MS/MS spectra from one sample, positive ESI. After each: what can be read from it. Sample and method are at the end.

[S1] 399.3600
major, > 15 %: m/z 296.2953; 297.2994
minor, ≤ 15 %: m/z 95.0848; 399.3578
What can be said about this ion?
Likely pendecamaine, CCCCCCCCCCCCCCCC(=O)NCCC[N+](C)(C)CC(=O)[O-] or a close isomer (C23H46N2O3, [M+H]+). (p = 0.80). RT 696 s.
Chance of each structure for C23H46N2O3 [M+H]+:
pendecamaine, CCCCCCCCCCCCCCCC(=O)NCCC[N+](C)(C)CC(=O)[O-], p=80%
not listed, p=20%

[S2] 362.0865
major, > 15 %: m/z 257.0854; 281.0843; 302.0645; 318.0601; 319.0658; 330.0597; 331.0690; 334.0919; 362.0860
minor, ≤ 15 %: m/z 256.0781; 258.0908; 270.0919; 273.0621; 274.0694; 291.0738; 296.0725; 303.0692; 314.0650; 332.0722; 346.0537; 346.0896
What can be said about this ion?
Ion formula probably C21H16NO3S+. (p = 0.74). RT 585 s.
Chance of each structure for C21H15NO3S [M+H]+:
COC(=O)c1cc2c(-c3ccccc3)c(C=O)n(-c3ccccc3)c2s1, p=13%
not listed, p=87%

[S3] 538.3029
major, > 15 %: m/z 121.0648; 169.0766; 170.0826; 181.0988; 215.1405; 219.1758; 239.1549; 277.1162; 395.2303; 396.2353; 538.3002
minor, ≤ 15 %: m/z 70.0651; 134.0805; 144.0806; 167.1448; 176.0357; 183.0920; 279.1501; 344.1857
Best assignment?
Low-mass fragments fit 167.1448 C11H19O+, 134.0805 C5H12NO3+, 70.0651 C4H8N+. RT 525 s.

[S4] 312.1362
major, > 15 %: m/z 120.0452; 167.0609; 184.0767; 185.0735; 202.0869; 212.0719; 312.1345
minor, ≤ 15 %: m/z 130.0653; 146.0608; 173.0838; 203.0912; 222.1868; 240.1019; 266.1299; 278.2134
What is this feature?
Candidate ion formulas, none certain: C17H18N3O3+, score 0.83; C15H23NO4P+, score 0.16. Top candidate: [M+H]+ of C17H17N3O3. Mass differences fit CH2O2 to 266.1299. Low-mass fragments fit 130.0653 C9H8N+. RT 579 s.

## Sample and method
Organism: Burkholderia thailandensis
Instrument: impact II
Material: bacterial culture extract
Extract: ethyl acetate (100%)
